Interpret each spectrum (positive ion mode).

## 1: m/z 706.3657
55.0188 | 14.0% C3H3O+
55.0552 | 25.2% C4H7+
57.0344 | 15.8% C3H5O+
67.0551 | 28.7% C5H7+
79.0550 | 35.2% C6H7+
81.0343 | 29.3% C5H5O+
81.0706 | 29.5% C6H9+
83.0499 | 17.3% C5H7O+
83.0862 | 14.2% C6H11+
85.0291 | 12.8% C4H5O2+
91.0549 | 24.4% C7H7+
93.0705 | 28.1% C7H9+
95.0498 | 15.8% C6H7O+
95.0862 | 16.4% C7H11+
97.1019 | 10.5% C7H13+
105.0705 | 13.2% C8H9+
107.0496 | 14.1% C7H7O+
107.0860 | 22.3% C8H11+
109.1016 | 12.4% C8H13+
119.0860 | 16.5% C9H11+
121.1015 | 12.0% C9H13+
123.0807 | 12.6% C8H11O+
125.0964 | 11.6% C8H13O+
129.0549 | 15.7% C6H9O3+
135.1171 | 16.3% C10H15+
145.1013 | 18.0% C11H13+
163.0391 | 19.2% C9H7O3+
163.1119 | 30.5% C11H15O+
209.1172 | 13.5% C12H17O3+
227.1277 | 17.2% C12H19O4+
283.1541 | 100.0% C15H23O5+
301.1649 | 46.8% C15H25O6+
437.2546 | 10.7% C24H37O7+
473.2918 | 10.1%
491.2628 | 18.1%
509.2744 | 69.9% C27H41O9+
ID: Tentatively the lipid MGDG 24:5;O5 (C33H52O15, [M+NH4]+). Collision energy 27.5.

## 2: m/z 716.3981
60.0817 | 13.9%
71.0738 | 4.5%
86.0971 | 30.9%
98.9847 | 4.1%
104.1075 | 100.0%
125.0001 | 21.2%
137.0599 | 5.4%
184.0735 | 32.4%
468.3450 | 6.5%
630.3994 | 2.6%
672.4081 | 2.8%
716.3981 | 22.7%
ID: Candidate ion formulas, none certain: C37H59NNaO11+ 0.52. Top candidate: [M+Na]+ of C37H59NO11. If C37H59NNaO11+: peaks explained: 468.3450 C28H47NNaO3+, 184.0735 C10H11NNaO+, 137.0599 C8H9O2+, 104.1075 C5H14NO+, 86.0971 C5H12N+, 60.0817 C3H10N+. Collision energy 27.5.

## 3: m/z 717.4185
55.0552 | 1.6% C4H7+
57.0344 | 2.3% C3H5O+
61.0293 | 5.0% C2H5O2+
67.0551 | 5.1% C5H7+
69.0344 | 3.2% C4H5O+
69.0708 | 2.2% C5H9+
71.0500 | 1.1% C4H7O+
73.0292 | 3.4% C3H5O2+
79.0550 | 3.9% C6H7+
81.0344 | 1.9% C5H5O+
81.0707 | 4.8% C6H9+
83.0863 | 0.9% C6H11+
85.0291 | 5.2% C4H5O2+
91.0396 | 3.1% C3H7O3+
91.0549 | 2.0% C7H7+
93.0705 | 4.8% C7H9+
95.0862 | 3.7% C7H11+
97.0290 | 4.4% C5H5O2+
99.0447 | 1.4% C5H7O2+
101.0239 | 1.6% C4H5O3+
105.0702 | 1.6% C8H9+
107.0861 | 2.5% C8H11+
109.1017 | 1.5% C8H13+
119.0861 | 1.2% C9H11+
121.1018 | 2.1% C9H13+
127.0395 | 1.3% C6H7O3+
135.1172 | 2.8% C10H15+
221.1156 | 0.9% C11H18NaO3+
243.0842 | 2.0% C9H16NaO6+
283.1543 | 1.9% C15H23O5+
311.2594 | 1.0% C19H35O3+
312.2622 | 1.1%
439.1948 | 4.6% C20H32NaO9+
519.2940 | 6.0% C27H44NaO8+
520.3741 | 2.1%
717.4189 | 100.0% precursor
ID: Likely formula C38H62O11 ([M+Na]+, ion C38H62NaO11+). Collision energy 27.5.

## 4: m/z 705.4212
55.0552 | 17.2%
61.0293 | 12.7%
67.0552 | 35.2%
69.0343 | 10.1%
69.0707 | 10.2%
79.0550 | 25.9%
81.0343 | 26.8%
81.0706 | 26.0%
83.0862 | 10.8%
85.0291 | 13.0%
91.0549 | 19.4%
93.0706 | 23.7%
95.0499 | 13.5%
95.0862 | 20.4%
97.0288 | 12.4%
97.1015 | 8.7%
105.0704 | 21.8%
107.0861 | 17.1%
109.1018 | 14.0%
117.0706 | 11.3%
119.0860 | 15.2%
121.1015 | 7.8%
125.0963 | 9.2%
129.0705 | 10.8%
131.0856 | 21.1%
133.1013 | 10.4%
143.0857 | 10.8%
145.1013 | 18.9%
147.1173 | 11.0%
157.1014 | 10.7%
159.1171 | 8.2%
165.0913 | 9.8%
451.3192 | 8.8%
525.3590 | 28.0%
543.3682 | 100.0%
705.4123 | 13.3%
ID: Precursor loses C6H10O5 to 543.3682, C6H12O6 to 525.3590. Small ions: 159.1171 C12H15+, 157.1014 C12H13+, 147.1173 C11H15+, 145.1013 C11H13+, 143.0857 C11H11+, 133.1013 C10H13+, 131.0856 C10H11+, 129.0705 C10H9+, 125.0963 C8H13O+, 121.1015 C9H13+, 119.0860 C9H11+, 117.0706 C9H9+, 109.1018 C8H13+, 107.0861 C8H11+, 105.0704 C8H9+, 97.1015 C7H13+, 97.0288 C5H5O2+, 95.0862 C7H11+, 95.0499 C6H7O+, 93.0706 C7H9+, 91.0549 C7H7+, 85.0291 C4H5O2+, 83.0862 C6H11+, 81.0706 C6H9+. Commonly read as 91.0549 (benzyl or tropylium), though other structures fit. Collision energy 27.5.

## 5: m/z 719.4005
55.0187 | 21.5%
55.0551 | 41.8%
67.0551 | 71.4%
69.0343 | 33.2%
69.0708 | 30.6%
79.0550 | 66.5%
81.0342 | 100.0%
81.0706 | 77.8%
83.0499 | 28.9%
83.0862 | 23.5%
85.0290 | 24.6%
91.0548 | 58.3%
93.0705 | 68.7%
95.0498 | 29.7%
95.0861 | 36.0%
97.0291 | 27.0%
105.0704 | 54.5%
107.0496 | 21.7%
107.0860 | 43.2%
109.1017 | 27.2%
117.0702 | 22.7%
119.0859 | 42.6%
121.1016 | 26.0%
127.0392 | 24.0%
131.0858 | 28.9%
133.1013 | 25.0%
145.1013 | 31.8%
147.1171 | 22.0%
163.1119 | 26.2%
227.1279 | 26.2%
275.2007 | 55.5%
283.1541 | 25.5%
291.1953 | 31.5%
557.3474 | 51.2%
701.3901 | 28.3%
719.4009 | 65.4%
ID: Precursor loses H2O to 701.3901, C6H10O5 to 557.3474. Small ions: 163.1119 C11H15O+, 147.1171 C11H15+, 145.1013 C11H13+, 133.1013 C10H13+, 131.0858 C10H11+, 127.0392 C6H7O3+, 121.1016 C9H13+, 119.0859 C9H11+, 117.0702 C9H9+, 109.1017 C8H13+, 107.0860 C8H11+, 107.0496 C7H7O+, 105.0704 C8H9+, 97.0291 C5H5O2+, 95.0861 C7H11+, 95.0498 C6H7O+, 93.0705 C7H9+, 91.0548 C7H7+, 85.0290 C4H5O2+, 83.0862 C6H11+, 81.0706 C6H9+. Commonly read as 91.0548 (benzyl or tropylium), though other structures fit. Collision energy 27.5.

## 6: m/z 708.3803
55.0551 | 41.9% C4H7+
57.0344 | 27.9% C3H5O+
67.0551 | 62.7% C5H7+
69.0707 | 21.0% C5H9+
79.0549 | 57.3% C6H7+
81.0342 | 100.0% C5H5O+
81.0706 | 62.2% C6H9+
83.0498 | 37.4% C5H7O+
83.0862 | 39.6% C6H11+
85.0291 | 36.2% C4H5O2+
91.0548 | 57.0% C7H7+
93.0704 | 49.4% C7H9+
95.0497 | 47.1% C6H7O+
95.0860 | 26.3% C7H11+
105.0703 | 35.9% C8H9+
107.0496 | 20.5% C7H7O+
107.0859 | 28.3% C8H11+
109.1016 | 21.4% C8H13+
111.0808 | 21.0% C7H11O+
119.0859 | 35.1% C9H11+
121.1014 | 24.6% C9H13+
129.0548 | 27.1% C6H9O3+
133.1013 | 25.8% C10H13+
147.1168 | 25.1% C11H15+
157.1014 | 23.8% C12H13+
163.1117 | 19.1% C11H15O+
175.1119 | 24.5% C12H15O+
193.1225 | 75.4% C12H17O2+
211.1329 | 91.2% C12H19O3+
267.1593 | 33.4% C15H23O4+
283.1541 | 27.8% C15H23O5+
285.1697 | 65.2% C15H25O5+
301.1646 | 56.0% C15H25O6+
439.2690 | 18.7% C24H39O7+
493.2791 | 47.4%
511.2897 | 56.3% C27H43O9+
ID: Likely formula C33H54O15 ([M+NH4]+, ion C33H58NO15+). Collision energy 27.5.

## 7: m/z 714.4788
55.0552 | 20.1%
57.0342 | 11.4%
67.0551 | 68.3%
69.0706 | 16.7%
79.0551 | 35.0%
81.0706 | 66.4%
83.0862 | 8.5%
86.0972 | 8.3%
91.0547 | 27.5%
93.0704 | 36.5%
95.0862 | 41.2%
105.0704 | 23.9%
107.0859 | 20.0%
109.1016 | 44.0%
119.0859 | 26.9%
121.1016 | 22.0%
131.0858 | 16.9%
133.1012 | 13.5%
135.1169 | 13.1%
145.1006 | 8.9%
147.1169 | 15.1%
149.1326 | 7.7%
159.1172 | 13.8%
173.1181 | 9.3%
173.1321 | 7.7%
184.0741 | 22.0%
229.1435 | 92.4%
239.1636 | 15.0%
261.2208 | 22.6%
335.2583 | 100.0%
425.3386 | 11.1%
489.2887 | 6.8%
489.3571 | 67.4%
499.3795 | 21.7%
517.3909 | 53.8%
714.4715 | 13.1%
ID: Small ions: 173.1181 C9H17O3+, 159.1172 C12H15+, 149.1326 C11H17+, 147.1169 C11H15+, 135.1169 C10H15+, 133.1012 C10H13+, 131.0858 C10H11+, 121.1016 C9H13+, 119.0859 C9H11+, 109.1016 C8H13+, 107.0859 C8H11+, 105.0704 C8H9+, 95.0862 C7H11+, 93.0704 C7H9+, 91.0547 C7H7+, 83.0862 C6H11+, 69.0706 C5H9+. Commonly read as 91.0547 (benzyl or tropylium), though other structures fit. Collision energy 27.5.

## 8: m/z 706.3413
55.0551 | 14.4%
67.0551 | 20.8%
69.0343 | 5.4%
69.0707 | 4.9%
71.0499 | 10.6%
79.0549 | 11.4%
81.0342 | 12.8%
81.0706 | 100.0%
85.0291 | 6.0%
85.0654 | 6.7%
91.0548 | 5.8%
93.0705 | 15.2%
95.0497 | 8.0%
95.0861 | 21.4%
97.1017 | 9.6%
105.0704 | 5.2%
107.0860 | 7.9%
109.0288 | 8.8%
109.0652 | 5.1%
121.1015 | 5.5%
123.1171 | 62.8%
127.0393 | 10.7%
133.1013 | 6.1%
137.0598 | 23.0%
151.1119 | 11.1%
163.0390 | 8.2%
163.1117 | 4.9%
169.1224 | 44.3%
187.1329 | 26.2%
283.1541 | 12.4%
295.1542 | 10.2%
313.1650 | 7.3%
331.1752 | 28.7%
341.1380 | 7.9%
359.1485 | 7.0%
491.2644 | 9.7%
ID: Candidate ion formulas, none certain: C29H57NO16P+ 0.19; C34H53NNaO13+ 0.11. Small ions: 169.1224 C10H17O2+, 151.1119 C10H15O+, 133.1013 C10H13+, 127.0393 C6H7O3+, 123.1171 C9H15+, 121.1015 C9H13+, 109.0652 C7H9O+, 109.0288 C6H5O2+, 107.0860 C8H11+, 105.0704 C8H9+, 97.1017 C7H13+, 95.0861 C7H11+, 95.0497 C6H7O+, 93.0705 C7H9+, 91.0548 C7H7+, 85.0654 C5H9O+, 85.0291 C4H5O2+, 81.0706 C6H9+, 79.0549 C6H7+. Collision energy 27.5.

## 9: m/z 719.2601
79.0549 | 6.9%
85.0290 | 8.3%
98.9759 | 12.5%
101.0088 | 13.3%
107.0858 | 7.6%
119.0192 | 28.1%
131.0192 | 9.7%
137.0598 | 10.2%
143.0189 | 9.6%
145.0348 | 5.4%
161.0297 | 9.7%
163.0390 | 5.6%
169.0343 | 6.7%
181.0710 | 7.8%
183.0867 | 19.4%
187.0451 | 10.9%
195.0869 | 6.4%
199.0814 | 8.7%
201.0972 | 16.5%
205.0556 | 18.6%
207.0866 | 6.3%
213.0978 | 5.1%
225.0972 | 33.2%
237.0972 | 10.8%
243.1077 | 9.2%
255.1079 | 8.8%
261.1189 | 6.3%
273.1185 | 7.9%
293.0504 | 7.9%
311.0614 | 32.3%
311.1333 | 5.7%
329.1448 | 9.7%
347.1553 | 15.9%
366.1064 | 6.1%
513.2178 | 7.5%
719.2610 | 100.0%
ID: Small ions: 107.0858 C8H11+, 85.0290 C4H5O2+, 79.0549 C6H7+. Collision energy 27.5.

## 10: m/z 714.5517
55.0551 | 5.6% C4H7+
56.0505 | 2.8%
57.0708 | 3.1%
67.0551 | 11.4% C5H7+
69.0707 | 6.7% C5H9+
79.0549 | 9.5% C6H7+
80.0502 | 2.5%
81.0706 | 8.4% C6H9+
82.0659 | 5.6% C5H8N+
83.0862 | 4.1% C6H11+
91.0549 | 7.6% C7H7+
93.0705 | 8.5% C7H9+
94.0657 | 17.4% C6H8N+
95.0735 | 7.7%
95.0861 | 7.5% C7H11+
96.0814 | 4.5% C6H10N+
105.0704 | 6.4% C8H9+
107.0860 | 4.9% C8H11+
108.0812 | 2.8%
109.1016 | 3.2%
119.0859 | 4.9% C9H11+
121.1015 | 5.6% C9H13+
122.0966 | 2.9%
133.1012 | 2.7%
135.1168 | 2.7%
233.2269 | 3.5%
245.2267 | 4.7% C18H29+
250.2531 | 8.3% C17H32N+
262.2531 | 100.0% C18H32N+
272.2588 | 5.3% C16H34NO2+
280.2635 | 6.2% C18H34NO+
504.4781 | 5.7% C33H62NO2+
516.4780 | 32.5% C34H62NO2+
518.4941 | 5.6% C34H64NO2+
534.4888 | 22.6% C34H64NO3+
696.5410 | 6.7% C40H74NO8+
ID: Tentatively the lipid HexCer 34:2;O3 (C40H75NO9, [M+H]+). Collision energy 27.5.

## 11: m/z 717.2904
103.0548 | 4.7% C8H7+
122.0366 | 5.2%
131.0493 | 10.4% C9H7O+
137.0598 | 100.0% C8H9O2+
149.0597 | 2.0%
163.0754 | 5.3% C10H11O2+
231.0806 | 2.5%
263.1068 | 2.5%
291.1012 | 6.1%
305.1166 | 2.4%
323.1278 | 7.4% C20H19O4+
341.1382 | 25.8% C20H21O5+
359.1487 | 7.9% C20H23O6+
ID: Tentative composition C40H45O12+. Collision energy 27.5.

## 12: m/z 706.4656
60.0817 | 6.4% C3H10N+
71.0738 | 3.5%
86.0971 | 32.2% C5H12N+
98.9847 | 3.4%
104.1075 | 2.6%
125.0001 | 21.1% C2H6O4P+
184.0735 | 100.0% C5H15NO4P+
706.4655 | 10.1% precursor
ID: Ion formula C36H69NO10P+; adduct and structure open. Likely class: Glycerophospholipids. Collision energy 27.5.

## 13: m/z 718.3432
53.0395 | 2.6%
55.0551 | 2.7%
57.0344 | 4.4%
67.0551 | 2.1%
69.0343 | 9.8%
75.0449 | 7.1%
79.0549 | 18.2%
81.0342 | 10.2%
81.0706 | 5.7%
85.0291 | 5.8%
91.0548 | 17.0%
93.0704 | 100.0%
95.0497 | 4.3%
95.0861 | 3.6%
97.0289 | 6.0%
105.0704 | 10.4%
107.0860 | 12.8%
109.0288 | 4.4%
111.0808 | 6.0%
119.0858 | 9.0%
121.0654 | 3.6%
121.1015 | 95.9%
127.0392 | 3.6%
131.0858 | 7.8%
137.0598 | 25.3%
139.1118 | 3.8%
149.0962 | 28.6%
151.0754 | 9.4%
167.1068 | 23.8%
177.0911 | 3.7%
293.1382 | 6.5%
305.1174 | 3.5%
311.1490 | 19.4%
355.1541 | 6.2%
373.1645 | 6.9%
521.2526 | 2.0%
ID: Candidate ion formulas, none certain: C37H52NO13+ 0.52. If C37H52NO13+: main product ions: 373.1645 C21H25O6+, 355.1541 C21H23O5+, 311.1490 C16H23O6+, 293.1382 C16H21O5+, 167.1068 C10H15O2+, 151.0754 C9H11O2+, 149.0962 C10H13O+, 137.0598 C8H9O2+, 131.0858 C10H11+, 121.1015 C9H13+, 119.0858 C9H11+, 111.0808 C7H11O+, 109.0288 C6H5O2+, 107.0860 C8H11+, 105.0704 C8H9+, 97.0289 C5H5O2+, 95.0497 C6H7O+, 93.0704 C7H9+, 91.0548 C7H7+, 85.0291 C4H5O2+, 81.0706 C6H9+, 81.0342 C5H5O+, 79.0549 C6H7+, 75.0449 C3H7O2+, 69.0343 C4H5O+, 57.0344 C3H5O+. Collision energy 27.5.

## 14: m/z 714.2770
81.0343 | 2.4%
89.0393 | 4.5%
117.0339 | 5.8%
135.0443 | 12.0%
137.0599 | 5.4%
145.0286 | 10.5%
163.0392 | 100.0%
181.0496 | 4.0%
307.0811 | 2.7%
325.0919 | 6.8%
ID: Candidate ion formulas, none certain: C36H44NO14+ 0.28. Collision energy 27.5.

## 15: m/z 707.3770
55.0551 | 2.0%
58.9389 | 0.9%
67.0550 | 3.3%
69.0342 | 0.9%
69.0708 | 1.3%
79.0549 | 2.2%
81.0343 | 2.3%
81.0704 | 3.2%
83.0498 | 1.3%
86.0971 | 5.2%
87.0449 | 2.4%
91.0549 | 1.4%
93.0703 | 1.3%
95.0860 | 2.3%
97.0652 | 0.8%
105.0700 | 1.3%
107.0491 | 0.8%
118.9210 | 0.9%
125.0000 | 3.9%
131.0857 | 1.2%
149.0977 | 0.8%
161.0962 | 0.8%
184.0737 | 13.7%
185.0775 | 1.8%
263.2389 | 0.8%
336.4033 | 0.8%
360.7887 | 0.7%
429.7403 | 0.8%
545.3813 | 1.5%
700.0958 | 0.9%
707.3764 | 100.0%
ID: Small ions: 131.0857 C10H11+, 107.0491 C7H7O+, 105.0700 C8H9+, 97.0652 C6H9O+, 95.0860 C7H11+, 93.0703 C7H9+, 91.0549 C7H7+, 86.0971 C5H12N+, 83.0498 C5H7O+, 81.0704 C6H9+, 79.0549 C6H7+. Collision energy 27.5.

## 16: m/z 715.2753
81.0344 | 3.3%
94.0420 | 3.7%
115.0544 | 4.7% C9H7+
122.0366 | 8.3%
129.0702 | 7.6% C10H9+
131.0492 | 4.7% C9H7O+
137.0599 | 100.0% C8H9O2+
143.0495 | 4.6% C10H7O+
151.0392 | 4.4% C8H7O3+
157.0650 | 5.6% C11H9O+
160.0522 | 9.1%
161.0602 | 4.9% C10H9O2+
175.0757 | 34.0% C11H11O2+
177.0546 | 4.5% C10H9O3+
187.0756 | 16.2% C12H11O2+
189.0913 | 8.2% C12H13O2+
205.0859 | 5.6% C12H13O3+
211.0761 | 3.6%
217.0866 | 3.7%
239.0701 | 4.5% C15H11O3+
241.0863 | 3.5%
249.0919 | 4.1% C17H13O2+
254.0941 | 8.0%
269.0808 | 5.2% C16H13O4+
270.0889 | 6.2%
277.0867 | 5.8% C18H13O3+
279.1016 | 3.6%
285.0743 | 3.6%
306.1256 | 4.2%
307.0972 | 3.8%
309.1129 | 5.0% C19H17O4+
321.1129 | 3.5%
543.2014 | 3.6%
649.2432 | 3.5%
679.2581 | 5.0%
697.2632 | 6.2%
ID: Likely formula C40H42O12 ([M+H]+, ion C40H43O12+). Collision energy 27.5.
Possible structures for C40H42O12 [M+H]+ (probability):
  COc1cc(C2OCC3C(c4cc(OC)c(O)c(-c5cc(C6OCC7C(c8ccc(O)c(OC)c8)OCC67)cc(OC)c5O)c4)OCC23)ccc1O: 0.43
  other: 0.57

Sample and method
Study organism: Forsythia viridissima
MS platform: Q Exactive
Project: Reference metabolome of Forsythia viridissima, several tissues, redundant spectra removed
